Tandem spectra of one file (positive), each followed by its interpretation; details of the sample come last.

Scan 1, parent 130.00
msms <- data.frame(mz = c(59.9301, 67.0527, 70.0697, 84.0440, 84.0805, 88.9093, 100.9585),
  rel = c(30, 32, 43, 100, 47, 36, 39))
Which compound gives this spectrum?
Likely inorganic or metal-containing ion. A better scan would help confirm this. Estimated probability 0.78. Eluted at 4.2 min.

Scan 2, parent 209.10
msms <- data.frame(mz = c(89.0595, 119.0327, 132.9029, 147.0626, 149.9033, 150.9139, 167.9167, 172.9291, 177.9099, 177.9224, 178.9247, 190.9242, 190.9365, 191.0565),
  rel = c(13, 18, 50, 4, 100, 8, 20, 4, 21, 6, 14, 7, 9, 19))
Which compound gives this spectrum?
Likely inorganic or metal-containing ion. Estimated probability 0.80. Eluted at 4.2 min.

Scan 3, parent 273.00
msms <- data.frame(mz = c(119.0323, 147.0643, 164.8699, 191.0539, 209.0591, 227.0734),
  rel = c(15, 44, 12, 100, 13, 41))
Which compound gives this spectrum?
Likely inorganic or metal-containing ion. A better scan would help confirm this. Estimated probability 0.78. Eluted at 4.2 min.

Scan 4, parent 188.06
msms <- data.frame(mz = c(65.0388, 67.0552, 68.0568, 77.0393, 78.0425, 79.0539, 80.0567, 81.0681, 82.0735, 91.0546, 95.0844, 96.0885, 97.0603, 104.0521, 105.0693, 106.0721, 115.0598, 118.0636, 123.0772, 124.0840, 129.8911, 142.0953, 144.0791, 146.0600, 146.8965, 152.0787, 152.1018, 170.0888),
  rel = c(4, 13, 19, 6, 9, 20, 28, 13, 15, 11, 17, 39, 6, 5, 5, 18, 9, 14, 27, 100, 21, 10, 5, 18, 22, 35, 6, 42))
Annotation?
Likely inorganic or metal-containing ion. A better scan would help confirm this. Estimated probability 0.78. Eluted at 4.2 min.

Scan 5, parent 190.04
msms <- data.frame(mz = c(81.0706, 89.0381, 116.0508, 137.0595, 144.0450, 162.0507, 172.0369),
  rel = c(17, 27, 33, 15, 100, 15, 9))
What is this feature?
Likely inorganic or metal-containing ion. A better scan would help confirm this. Estimated probability 0.78. Eluted at 4.2 min.

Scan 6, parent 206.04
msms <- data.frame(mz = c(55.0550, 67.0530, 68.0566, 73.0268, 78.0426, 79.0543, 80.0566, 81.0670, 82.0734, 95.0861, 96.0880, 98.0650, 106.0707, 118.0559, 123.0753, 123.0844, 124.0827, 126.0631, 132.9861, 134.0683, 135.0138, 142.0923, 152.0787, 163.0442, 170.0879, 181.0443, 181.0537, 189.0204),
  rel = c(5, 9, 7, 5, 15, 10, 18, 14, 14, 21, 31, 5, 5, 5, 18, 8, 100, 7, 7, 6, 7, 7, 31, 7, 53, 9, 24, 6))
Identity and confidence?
Likely siloxane background ion. A better scan would help confirm this. Estimated probability 0.93. Eluted at 4.2 min.

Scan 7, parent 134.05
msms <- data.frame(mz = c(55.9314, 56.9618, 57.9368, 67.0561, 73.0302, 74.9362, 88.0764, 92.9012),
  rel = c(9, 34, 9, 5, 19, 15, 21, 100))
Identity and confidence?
Likely inorganic or metal-containing ion. A better scan would help confirm this. Estimated probability 0.78. Eluted at 4.2 min.

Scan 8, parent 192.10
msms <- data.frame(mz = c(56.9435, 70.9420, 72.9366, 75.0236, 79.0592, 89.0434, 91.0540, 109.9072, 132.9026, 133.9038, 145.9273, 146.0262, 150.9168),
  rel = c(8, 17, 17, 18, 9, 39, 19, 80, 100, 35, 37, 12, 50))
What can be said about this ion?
Likely inorganic or metal-containing ion. A better scan would help confirm this. Estimated probability 0.78. Eluted at 4.2 min.

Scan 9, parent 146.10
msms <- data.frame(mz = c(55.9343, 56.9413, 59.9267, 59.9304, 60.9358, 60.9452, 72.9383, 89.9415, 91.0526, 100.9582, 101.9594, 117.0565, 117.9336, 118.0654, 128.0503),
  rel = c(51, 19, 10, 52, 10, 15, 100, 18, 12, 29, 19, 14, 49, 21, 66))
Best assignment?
Likely inorganic or metal-containing ion. A better scan would help confirm this. Estimated probability 0.78. Eluted at 4.2 min.

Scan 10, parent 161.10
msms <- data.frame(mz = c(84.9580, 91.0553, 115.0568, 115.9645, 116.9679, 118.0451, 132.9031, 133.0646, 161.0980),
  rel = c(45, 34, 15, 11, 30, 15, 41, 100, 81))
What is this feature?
Likely inorganic or metal-containing ion. A better scan would help confirm this. Estimated probability 0.78. Eluted at 4.3 min.

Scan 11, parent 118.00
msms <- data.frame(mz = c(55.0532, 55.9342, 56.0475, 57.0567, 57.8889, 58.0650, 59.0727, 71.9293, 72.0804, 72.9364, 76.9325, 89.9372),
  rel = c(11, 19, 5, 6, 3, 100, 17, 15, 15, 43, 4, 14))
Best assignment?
Likely inorganic or metal-containing ion. Estimated probability 0.80. Eluted at 4.3 min.

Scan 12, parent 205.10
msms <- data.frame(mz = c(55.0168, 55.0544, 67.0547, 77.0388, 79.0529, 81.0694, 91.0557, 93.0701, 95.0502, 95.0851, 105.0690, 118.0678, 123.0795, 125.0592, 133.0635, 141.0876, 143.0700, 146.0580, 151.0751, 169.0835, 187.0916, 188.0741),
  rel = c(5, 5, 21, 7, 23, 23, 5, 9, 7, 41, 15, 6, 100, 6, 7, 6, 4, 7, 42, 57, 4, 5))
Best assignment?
Likely inorganic or metal-containing ion. A better scan would help confirm this. Estimated probability 0.78. Eluted at 4.3 min.

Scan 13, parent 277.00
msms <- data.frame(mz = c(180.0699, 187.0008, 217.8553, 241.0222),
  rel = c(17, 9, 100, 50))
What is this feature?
Likely inorganic or metal-containing ion. A better scan would help confirm this. Estimated probability 0.78. Eluted at 4.3 min.

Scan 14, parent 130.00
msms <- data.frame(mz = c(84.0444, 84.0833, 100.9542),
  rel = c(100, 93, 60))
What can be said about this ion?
Likely inorganic or metal-containing ion. A better scan would help confirm this. Estimated probability 0.78. Eluted at 4.3 min.

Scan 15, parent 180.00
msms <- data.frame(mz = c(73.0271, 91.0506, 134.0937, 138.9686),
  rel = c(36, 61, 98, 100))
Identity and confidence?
Likely inorganic or metal-containing ion. A better scan would help confirm this. Estimated probability 0.78. Eluted at 4.3 min.

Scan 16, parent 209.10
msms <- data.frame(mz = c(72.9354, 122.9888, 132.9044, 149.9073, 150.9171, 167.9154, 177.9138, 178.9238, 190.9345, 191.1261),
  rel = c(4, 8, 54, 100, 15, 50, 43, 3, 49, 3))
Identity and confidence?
Likely inorganic or metal-containing ion. Estimated probability 0.80. Eluted at 4.3 min.

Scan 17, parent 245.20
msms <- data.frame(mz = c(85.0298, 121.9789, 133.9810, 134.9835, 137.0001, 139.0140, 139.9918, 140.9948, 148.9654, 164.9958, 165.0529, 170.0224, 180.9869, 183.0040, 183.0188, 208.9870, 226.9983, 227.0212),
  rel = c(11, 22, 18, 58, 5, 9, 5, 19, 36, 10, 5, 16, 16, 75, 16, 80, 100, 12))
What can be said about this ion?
Likely inorganic or metal-containing ion. A better scan would help confirm this. Estimated probability 0.78. Eluted at 4.3 min.

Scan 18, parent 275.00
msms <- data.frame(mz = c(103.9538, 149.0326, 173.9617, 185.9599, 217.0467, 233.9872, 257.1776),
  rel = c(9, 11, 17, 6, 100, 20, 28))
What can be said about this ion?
Likely inorganic or metal-containing ion. A better scan would help confirm this. Estimated probability 0.78. Eluted at 4.3 min.

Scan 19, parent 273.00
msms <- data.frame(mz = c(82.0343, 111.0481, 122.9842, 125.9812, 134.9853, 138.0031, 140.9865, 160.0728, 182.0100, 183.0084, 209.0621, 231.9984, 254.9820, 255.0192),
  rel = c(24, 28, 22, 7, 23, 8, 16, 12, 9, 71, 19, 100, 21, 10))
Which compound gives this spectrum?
Likely inorganic or metal-containing ion. A better scan would help confirm this. Estimated probability 0.78. Eluted at 4.3 min.

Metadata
Organism or sample type: Mus musculus
MS platform: ABI Sciex 5600 TripleTOF
Genotype: wild type
Treatment: none (chow diet)
Material: serum
Dataset: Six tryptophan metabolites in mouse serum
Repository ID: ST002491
